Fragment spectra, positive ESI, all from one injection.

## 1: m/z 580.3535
m/z 59.0496 intensiteit 3, m/z 70.0655 intensiteit 6, m/z 72.0812 intensiteit 6, m/z 73.0288 intensiteit 6 [C3H5O2+], m/z 73.0651 intensiteit 2, m/z 76.0759 intensiteit 7, m/z 84.0809 intensiteit 2, m/z 86.0963 intensiteit 10, m/z 87.0441 intensiteit 100 [C4H7O2+], m/z 89.0597 intensiteit 88 [C4H9O2+], m/z 90.0631 intensiteit 6, m/z 95.0493 intensiteit 5 [C6H7O+], m/z 103.0389 intensiteit 3, m/z 113.0596 intensiteit 17 [C6H9O2+], m/z 129.0549 intensiteit 2, m/z 129.1021 intensiteit 6, m/z 131.0701 intensiteit 13 [C6H11O3+], m/z 133.0860 intensiteit 46, m/z 134.0894 intensiteit 5, m/z 139.0762 intensiteit 2, m/z 177.1123 intensiteit 13 [C8H17O4+], m/z 249.1167 intensiteit 5, m/z 271.1297 intensiteit 50, m/z 447.3469 intensiteit 5
Identity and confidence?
Likely formula C24H50O14 ([M+NH4]+, ion C24H54NO14+). Likely class: Organooxygen compounds. Confidence 0.77. Elutes at 170 s.
Candidates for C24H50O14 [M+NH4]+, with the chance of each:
- OCCOCCOCCOCCOCCOCCOOCCOCCOCCOCCOCCOCCO 19%
- OCCOCCOCCOCCOCCOCCOCCOCCOCCOCCOCCOCCOO 5%
- not listed 76%

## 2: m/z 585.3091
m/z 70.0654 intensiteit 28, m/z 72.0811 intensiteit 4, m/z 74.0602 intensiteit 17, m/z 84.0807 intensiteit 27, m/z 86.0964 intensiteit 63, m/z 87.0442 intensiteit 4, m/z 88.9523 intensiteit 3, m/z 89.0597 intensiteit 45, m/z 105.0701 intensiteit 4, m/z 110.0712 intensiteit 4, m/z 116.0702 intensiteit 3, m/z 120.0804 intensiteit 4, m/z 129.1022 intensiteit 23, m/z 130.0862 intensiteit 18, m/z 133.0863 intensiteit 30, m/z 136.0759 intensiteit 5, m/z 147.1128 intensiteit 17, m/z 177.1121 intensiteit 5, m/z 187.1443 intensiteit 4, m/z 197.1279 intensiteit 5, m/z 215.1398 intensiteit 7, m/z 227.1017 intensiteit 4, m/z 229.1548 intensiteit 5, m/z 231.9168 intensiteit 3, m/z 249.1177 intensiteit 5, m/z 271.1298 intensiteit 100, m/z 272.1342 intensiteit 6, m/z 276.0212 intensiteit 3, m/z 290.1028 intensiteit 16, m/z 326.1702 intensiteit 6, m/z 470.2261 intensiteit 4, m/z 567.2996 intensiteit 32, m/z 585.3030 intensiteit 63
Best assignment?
Losses from the precursor: H2O to 567.2996. By mass alone: 147.1128 C6H15N2O2+, 129.1022 C6H13N2O+, 89.0597 C4H9O2+, 86.0964 C5H12N+, 84.0807 C5H10N+, 74.0602 C3H8NO+, 70.0654 C4H8N+. Formula: undetermined. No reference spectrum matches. Elutes at 170 s.

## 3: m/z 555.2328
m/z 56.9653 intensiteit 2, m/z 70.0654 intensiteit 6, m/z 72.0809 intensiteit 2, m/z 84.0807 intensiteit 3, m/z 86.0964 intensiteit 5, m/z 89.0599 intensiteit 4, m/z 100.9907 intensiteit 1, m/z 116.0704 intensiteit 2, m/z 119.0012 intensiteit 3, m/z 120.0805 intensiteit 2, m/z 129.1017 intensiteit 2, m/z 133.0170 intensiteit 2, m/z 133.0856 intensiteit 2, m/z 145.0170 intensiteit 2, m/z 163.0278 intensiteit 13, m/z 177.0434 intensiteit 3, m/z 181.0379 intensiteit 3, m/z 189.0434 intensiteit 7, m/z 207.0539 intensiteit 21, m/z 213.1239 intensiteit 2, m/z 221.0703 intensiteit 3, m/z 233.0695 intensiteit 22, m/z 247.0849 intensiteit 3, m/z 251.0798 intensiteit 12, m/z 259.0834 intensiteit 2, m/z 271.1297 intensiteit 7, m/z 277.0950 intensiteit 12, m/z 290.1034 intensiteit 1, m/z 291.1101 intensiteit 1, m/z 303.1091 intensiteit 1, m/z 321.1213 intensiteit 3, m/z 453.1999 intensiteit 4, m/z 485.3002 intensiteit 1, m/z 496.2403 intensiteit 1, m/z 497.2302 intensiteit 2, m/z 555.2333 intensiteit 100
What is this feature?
By mass alone: 120.0805 C8H10N+, 116.0704 C5H10NO2+, 89.0599 C4H9O2+, 86.0964 C5H12N+, 84.0807 C5H10N+, 72.0809 C4H10N+, 70.0654 C4H8N+. Formula: undetermined. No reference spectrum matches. Elutes at 171 s.

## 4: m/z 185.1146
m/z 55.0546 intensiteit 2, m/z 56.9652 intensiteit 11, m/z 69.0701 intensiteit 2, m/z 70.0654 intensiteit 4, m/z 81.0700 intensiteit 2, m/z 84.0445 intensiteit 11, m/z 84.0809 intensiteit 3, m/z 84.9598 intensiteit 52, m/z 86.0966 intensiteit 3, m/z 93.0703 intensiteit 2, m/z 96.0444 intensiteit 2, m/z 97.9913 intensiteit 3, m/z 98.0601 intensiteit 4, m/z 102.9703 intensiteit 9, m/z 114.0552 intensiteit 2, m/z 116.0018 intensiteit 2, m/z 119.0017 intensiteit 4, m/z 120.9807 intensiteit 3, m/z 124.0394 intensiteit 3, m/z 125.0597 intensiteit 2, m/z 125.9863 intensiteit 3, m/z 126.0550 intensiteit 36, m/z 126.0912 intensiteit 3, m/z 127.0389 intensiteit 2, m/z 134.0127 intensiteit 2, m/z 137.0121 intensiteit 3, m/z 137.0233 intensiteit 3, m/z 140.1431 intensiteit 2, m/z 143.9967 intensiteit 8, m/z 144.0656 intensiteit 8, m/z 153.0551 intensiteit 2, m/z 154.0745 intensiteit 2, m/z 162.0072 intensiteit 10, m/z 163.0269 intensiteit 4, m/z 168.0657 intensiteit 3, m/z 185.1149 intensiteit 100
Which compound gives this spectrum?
The ion is C8H18NaO3+. This ion alone may not settle the call. Some main peaks are unassigned, so the spectrum may be mixed. Elutes at 171 s.

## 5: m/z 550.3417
m/z 59.0495 intensiteit 5 [C3H7O+], m/z 73.0650 intensiteit 2, m/z 87.0441 intensiteit 68 [C4H7O2+], m/z 89.0597 intensiteit 100 [C4H9O2+], m/z 90.0630 intensiteit 3, m/z 103.0389 intensiteit 3, m/z 103.0753 intensiteit 5 [C5H11O2+], m/z 113.0596 intensiteit 3, m/z 131.0702 intensiteit 15 [C6H11O3+], m/z 133.0858 intensiteit 61, m/z 134.0892 intensiteit 3, m/z 175.0964 intensiteit 11 [C8H15O4+], m/z 177.1120 intensiteit 16 [C8H17O4+], m/z 219.1227 intensiteit 3, m/z 221.1382 intensiteit 2, m/z 447.3467 intensiteit 2, m/z 459.2797 intensiteit 3
Which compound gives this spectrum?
Likely formula C23H48O13 ([M+NH4]+, ion C23H52NO13+). Confidence 0.88. Elutes at 172 s.

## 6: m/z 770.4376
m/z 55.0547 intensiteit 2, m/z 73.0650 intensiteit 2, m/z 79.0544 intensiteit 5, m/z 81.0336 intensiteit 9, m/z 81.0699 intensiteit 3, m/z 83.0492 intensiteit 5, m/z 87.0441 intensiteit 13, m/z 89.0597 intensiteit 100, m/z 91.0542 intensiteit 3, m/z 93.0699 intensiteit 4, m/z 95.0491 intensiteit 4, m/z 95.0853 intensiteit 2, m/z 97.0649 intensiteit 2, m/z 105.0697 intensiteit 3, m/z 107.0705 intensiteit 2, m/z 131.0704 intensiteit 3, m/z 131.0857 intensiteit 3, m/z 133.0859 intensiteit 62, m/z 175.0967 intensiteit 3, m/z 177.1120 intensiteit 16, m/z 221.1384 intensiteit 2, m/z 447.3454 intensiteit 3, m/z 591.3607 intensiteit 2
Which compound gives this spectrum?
By mass alone: 89.0597 C4H9O2+, 87.0441 C4H7O2+, 83.0492 C5H7O+, 81.0336 C5H5O+. Formula: undetermined. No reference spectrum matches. Elutes at 173 s.

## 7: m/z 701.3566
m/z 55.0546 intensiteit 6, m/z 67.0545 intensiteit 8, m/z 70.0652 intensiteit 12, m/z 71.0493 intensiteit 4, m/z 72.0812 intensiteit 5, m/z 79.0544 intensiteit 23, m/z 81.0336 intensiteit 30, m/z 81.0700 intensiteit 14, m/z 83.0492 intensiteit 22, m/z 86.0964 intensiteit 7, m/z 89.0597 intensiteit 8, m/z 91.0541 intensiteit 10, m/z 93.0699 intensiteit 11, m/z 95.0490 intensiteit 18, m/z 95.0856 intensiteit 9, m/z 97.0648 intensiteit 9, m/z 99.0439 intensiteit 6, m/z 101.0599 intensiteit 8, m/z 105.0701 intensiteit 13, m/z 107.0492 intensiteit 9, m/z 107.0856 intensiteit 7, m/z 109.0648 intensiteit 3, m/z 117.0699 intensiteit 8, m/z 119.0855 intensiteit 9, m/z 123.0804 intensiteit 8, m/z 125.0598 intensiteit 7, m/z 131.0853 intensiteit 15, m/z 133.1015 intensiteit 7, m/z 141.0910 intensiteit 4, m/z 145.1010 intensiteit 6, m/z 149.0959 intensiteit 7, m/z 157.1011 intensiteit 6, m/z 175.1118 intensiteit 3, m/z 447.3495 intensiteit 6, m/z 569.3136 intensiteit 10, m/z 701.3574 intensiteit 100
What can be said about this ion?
Losses from the precursor: C5H8O4 to 569.3136. By mass alone: 157.1011 C12H13+, 145.1010 C11H13+, 131.0853 C10H11+, 125.0598 C7H9O2+, 123.0804 C8H11O+, 119.0855 C9H11+, 117.0699 C9H9+, 107.0856 C8H11+, 107.0492 C7H7O+, 105.0701 C8H9+, 101.0599 C5H9O2+, 97.0648 C6H9O+, 95.0856 C7H11+, 93.0699 C7H9+, 91.0541 C7H7+, 89.0597 C4H9O2+, 86.0964 C5H12N+, 83.0492 C5H7O+, 81.0700 C6H9+, 81.0336 C5H5O+, 79.0544 C6H7+, 72.0812 C4H10N+, 71.0493 C4H7O+, 70.0652 C4H8N+, 67.0545 C5H7+, 55.0546 C4H7+. Formula: undetermined. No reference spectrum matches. Elutes at 173 s.

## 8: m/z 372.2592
m/z 73.0650 intensiteit 54 [C4H9O+ from *CCOCC], m/z 84.0808 intensiteit 6, m/z 86.0965 intensiteit 4, m/z 87.0441 intensiteit 4, m/z 89.0597 intensiteit 100 [C4H9O2+], m/z 90.0630 intensiteit 3, m/z 117.0910 intensiteit 67 [C6H13O2+ from *CCOCCOCC], m/z 118.0941 intensiteit 2, m/z 130.0862 intensiteit 2, m/z 133.0859 intensiteit 52, m/z 134.0891 intensiteit 3, m/z 161.1172 intensiteit 17 [C8H17O3+ from *CCOCCOCCOCC], m/z 177.1121 intensiteit 12 [C8H17O4+], m/z 355.2318 intensiteit 18 [C16H35O8+ loss of NH3]
What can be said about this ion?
[M+NH4]+ of C16H34O8, probably CCOCCOCCOCCOCCOCCOCCOCCO. Likely class: Organooxygen compounds. Confidence 0.73. Elutes at 174 s.
Candidates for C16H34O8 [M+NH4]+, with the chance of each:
- CCOCCOCCOCCOCCOCCOCCOCCO 73%
- not listed 27%

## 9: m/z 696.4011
m/z 55.0547 intensiteit 3, m/z 67.0547 intensiteit 2, m/z 71.0494 intensiteit 3, m/z 79.0544 intensiteit 8 [C6H7+], m/z 81.0336 intensiteit 11 [C5H5O+], m/z 81.0699 intensiteit 5 [C6H9+], m/z 83.0492 intensiteit 8 [C5H7O+], m/z 87.0441 intensiteit 14 [C4H7O2+], m/z 89.0597 intensiteit 100 [C4H9O2+], m/z 90.0630 intensiteit 3, m/z 91.0542 intensiteit 4, m/z 93.0696 intensiteit 5 [C7H9+], m/z 95.0490 intensiteit 7 [C6H7O+], m/z 95.0855 intensiteit 4 [C7H11+], m/z 97.0649 intensiteit 3, m/z 105.0697 intensiteit 5 [C8H9+], m/z 107.0491 intensiteit 3, m/z 107.0702 intensiteit 2, m/z 107.0854 intensiteit 3, m/z 109.0646 intensiteit 3, m/z 119.0857 intensiteit 3, m/z 123.0804 intensiteit 3, m/z 129.0700 intensiteit 2, m/z 131.0703 intensiteit 4, m/z 131.0856 intensiteit 4, m/z 133.0859 intensiteit 65, m/z 177.1120 intensiteit 20 [C8H17O4+], m/z 221.1384 intensiteit 3, m/z 283.1742 intensiteit 3, m/z 447.3446 intensiteit 4, m/z 547.3359 intensiteit 5
Which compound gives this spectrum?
Likely formula C29H58O17 ([M+NH4]+, ion C29H62NO17+). Likely class: Organooxygen compounds. A better scan would help confirm this. Confidence 0.86. Elutes at 174 s.
Candidates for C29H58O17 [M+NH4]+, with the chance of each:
- OCCOCCOCCOCCOCCOCCOCCOCCOCCOCCOCCOCCOC1OCC(O)C(O)C1O (in silico) 11%
- OCCOCCOCCOCCOCCOCCOCCOCCOCCOCCOCCOCCOC1OC(CO)C(O)C1O (in silico) 4%
- not listed 85%

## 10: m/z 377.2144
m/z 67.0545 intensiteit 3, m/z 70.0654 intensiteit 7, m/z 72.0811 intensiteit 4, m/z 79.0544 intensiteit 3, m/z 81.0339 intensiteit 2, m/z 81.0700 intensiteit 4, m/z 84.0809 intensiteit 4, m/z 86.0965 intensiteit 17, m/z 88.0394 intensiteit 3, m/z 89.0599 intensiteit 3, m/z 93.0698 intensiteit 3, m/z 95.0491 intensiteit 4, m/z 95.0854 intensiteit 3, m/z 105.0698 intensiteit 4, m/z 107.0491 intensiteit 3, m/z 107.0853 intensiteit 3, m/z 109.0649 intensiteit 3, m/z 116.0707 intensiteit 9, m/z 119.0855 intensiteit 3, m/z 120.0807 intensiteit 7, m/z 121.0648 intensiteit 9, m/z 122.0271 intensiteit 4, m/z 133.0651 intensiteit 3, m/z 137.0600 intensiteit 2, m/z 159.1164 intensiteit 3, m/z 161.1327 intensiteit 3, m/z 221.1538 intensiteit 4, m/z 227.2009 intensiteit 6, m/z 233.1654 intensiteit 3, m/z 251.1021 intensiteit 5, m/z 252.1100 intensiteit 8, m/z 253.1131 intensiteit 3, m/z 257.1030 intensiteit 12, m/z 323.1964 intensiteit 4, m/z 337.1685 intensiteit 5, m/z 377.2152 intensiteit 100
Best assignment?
By mass alone: 161.1327 C12H17+, 159.1164 C12H15+, 121.0648 C8H9O+, 120.0807 C8H10N+, 119.0855 C9H11+, 116.0707 C5H10NO2+, 109.0649 C7H9O+, 107.0853 C8H11+, 105.0698 C8H9+, 95.0854 C7H11+, 93.0698 C7H9+, 89.0599 C4H9O2+, 88.0394 C3H6NO2+, 86.0965 C5H12N+, 84.0809 C5H10N+, 81.0700 C6H9+, 81.0339 C5H5O+, 79.0544 C6H7+, 72.0811 C4H10N+, 70.0654 C4H8N+, 67.0545 C5H7+. Formula: undetermined. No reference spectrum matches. Elutes at 175 s.

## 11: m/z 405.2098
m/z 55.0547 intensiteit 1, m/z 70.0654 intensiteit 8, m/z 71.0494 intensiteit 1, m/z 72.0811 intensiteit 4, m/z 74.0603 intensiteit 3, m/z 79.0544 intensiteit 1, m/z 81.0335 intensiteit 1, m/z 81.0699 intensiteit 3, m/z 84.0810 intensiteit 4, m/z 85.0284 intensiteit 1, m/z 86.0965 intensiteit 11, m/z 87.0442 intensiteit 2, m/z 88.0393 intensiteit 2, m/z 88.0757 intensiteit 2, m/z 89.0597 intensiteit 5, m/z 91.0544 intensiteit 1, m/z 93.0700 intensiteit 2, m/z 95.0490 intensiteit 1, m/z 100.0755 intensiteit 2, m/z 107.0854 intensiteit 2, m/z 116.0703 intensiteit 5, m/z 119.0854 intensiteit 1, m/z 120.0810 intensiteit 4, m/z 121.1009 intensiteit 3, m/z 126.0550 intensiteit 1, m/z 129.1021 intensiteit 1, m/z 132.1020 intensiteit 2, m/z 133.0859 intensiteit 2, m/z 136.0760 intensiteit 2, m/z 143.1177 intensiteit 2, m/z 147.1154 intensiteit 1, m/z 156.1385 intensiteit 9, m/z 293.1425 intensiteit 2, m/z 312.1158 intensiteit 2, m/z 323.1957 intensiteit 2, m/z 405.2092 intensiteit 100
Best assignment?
By mass alone: 156.1385 C9H18NO+, 136.0760 C8H10NO+, 132.1020 C6H14NO2+, 126.0550 C6H8NO2+, 121.1009 C9H13+, 120.0810 C8H10N+, 119.0854 C9H11+, 116.0703 C5H10NO2+, 107.0854 C8H11+, 93.0700 C7H9+, 91.0544 C7H7+, 89.0597 C4H9O2+, 88.0757 C4H10NO+, 88.0393 C3H6NO2+, 87.0442 C4H7O2+, 86.0965 C5H12N+, 85.0284 C4H5O2+, 84.0810 C5H10N+, 81.0699 C6H9+, 81.0335 C5H5O+, 79.0544 C6H7+, 74.0603 C3H8NO+, 72.0811 C4H10N+, 71.0494 C4H7O+, 70.0654 C4H8N+, 55.0547 C4H7+. Formula: undetermined. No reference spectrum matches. Elutes at 175 s.

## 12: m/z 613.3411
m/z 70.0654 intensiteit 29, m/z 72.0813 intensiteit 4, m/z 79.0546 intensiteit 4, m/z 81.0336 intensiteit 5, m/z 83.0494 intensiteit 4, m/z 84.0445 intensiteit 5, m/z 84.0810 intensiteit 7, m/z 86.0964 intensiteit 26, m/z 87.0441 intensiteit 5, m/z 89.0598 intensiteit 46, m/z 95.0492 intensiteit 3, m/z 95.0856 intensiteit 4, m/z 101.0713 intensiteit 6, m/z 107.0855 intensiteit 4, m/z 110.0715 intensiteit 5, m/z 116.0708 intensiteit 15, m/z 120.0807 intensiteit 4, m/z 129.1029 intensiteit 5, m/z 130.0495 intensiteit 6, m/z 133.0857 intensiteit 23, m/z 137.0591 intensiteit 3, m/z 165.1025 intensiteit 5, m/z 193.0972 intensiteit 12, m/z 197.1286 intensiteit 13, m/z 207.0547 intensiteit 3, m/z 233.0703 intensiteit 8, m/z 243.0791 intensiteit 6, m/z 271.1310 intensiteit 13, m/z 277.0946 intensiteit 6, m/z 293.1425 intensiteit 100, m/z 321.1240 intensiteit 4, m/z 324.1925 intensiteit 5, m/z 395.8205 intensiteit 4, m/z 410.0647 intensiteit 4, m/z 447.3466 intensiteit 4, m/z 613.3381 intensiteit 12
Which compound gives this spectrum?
By mass alone: 130.0495 C5H8NO3+, 129.1029 C6H13N2O+, 116.0708 C5H10NO2+, 101.0713 C4H9N2O+, 89.0598 C4H9O2+, 87.0441 C4H7O2+, 86.0964 C5H12N+, 84.0810 C5H10N+, 84.0445 C4H6NO+, 70.0654 C4H8N+. Formula: undetermined. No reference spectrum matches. Elutes at 175 s.

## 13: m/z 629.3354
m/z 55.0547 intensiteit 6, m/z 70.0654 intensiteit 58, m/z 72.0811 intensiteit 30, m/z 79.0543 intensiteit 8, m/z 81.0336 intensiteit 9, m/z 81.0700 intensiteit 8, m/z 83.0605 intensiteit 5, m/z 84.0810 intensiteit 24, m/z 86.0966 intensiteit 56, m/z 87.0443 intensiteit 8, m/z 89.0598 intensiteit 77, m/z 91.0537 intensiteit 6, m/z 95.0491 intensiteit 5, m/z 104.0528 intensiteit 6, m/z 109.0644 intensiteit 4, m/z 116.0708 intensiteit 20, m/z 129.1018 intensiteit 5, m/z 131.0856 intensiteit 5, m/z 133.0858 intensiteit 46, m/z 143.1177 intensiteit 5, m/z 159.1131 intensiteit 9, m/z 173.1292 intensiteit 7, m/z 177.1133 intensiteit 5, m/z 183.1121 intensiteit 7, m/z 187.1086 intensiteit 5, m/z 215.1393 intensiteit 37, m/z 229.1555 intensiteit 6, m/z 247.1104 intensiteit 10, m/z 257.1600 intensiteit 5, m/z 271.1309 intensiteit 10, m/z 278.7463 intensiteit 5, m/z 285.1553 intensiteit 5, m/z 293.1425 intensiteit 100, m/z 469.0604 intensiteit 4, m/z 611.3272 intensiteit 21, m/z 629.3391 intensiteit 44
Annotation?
Losses from the precursor: H2O to 611.3272. By mass alone: 116.0708 C5H10NO2+, 91.0537 C7H7+, 89.0598 C4H9O2+, 87.0443 C4H7O2+, 86.0966 C5H12N+, 84.0810 C5H10N+, 81.0700 C6H9+, 81.0336 C5H5O+, 79.0543 C6H7+, 72.0811 C4H10N+, 70.0654 C4H8N+, 55.0547 C4H7+. Formula: undetermined. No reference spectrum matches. Elutes at 176 s.

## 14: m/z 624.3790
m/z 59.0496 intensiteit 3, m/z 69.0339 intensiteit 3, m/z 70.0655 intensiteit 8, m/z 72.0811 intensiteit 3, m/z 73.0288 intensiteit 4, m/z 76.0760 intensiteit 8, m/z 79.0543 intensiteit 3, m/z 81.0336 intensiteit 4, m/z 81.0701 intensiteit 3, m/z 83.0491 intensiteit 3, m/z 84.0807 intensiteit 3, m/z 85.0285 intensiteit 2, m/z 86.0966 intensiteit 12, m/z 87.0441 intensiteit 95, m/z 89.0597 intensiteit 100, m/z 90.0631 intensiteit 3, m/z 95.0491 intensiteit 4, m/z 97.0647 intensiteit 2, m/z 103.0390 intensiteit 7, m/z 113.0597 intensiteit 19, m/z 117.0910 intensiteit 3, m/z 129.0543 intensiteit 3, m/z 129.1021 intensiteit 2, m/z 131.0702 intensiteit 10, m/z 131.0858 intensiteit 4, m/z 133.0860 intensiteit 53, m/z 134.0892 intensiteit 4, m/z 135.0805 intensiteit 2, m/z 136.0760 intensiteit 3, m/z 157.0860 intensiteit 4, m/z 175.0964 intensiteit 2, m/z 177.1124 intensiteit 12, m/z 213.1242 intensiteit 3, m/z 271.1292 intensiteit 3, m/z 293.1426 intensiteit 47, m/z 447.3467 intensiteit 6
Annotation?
By mass alone: 113.0597 C6H9O2+, 103.0390 C4H7O3+, 89.0597 C4H9O2+, 87.0441 C4H7O2+, 86.0966 C5H12N+, 76.0760 C3H10NO+, 70.0655 C4H8N+. Formula: undetermined. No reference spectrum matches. Elutes at 176 s.

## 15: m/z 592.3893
m/z 87.0441 intensiteit 12 [C4H7O2+], m/z 89.0597 intensiteit 100 [C4H9O2+], m/z 90.0630 intensiteit 2, m/z 131.0703 intensiteit 3, m/z 133.0859 intensiteit 65, m/z 175.0967 intensiteit 2, m/z 177.1121 intensiteit 17 [C8H17O4+], m/z 221.1384 intensiteit 3, m/z 547.3329 intensiteit 3
Annotation?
Likely formula C26H54O13 ([M+NH4]+, ion C26H58NO13+). Confidence 0.77. Elutes at 176 s.
Candidates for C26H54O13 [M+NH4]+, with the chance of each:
- CCOCCOCCOCCOCCOCCOCCOCCOCCOCCOCCOCCOCCO 43%
- OCCOCCOCCOCCOCCOCCCCOCCOCCOCCOCCOCCOCCO 5%
- not listed 52%

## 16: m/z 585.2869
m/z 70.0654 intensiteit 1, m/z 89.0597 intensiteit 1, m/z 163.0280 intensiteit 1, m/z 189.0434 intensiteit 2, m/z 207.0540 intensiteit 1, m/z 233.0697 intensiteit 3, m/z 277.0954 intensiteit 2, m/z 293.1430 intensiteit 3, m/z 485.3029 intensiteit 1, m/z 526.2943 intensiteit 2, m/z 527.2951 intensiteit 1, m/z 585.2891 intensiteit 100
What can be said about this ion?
By mass alone: 89.0597 C4H9O2+, 70.0654 C4H8N+. Formula: undetermined. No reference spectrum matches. Elutes at 176 s.

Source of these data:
Organism or sample type: Homo sapiens
Instrument: Q Exactive
Study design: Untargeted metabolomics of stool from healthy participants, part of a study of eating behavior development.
Sample: clinical group: healthy; method: C18 RP-UHPLC, Q Exactive, positive mode; material: stool; extract: ethanol-water (9:1)
Data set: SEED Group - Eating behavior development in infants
Tags: Metabolomics
Repository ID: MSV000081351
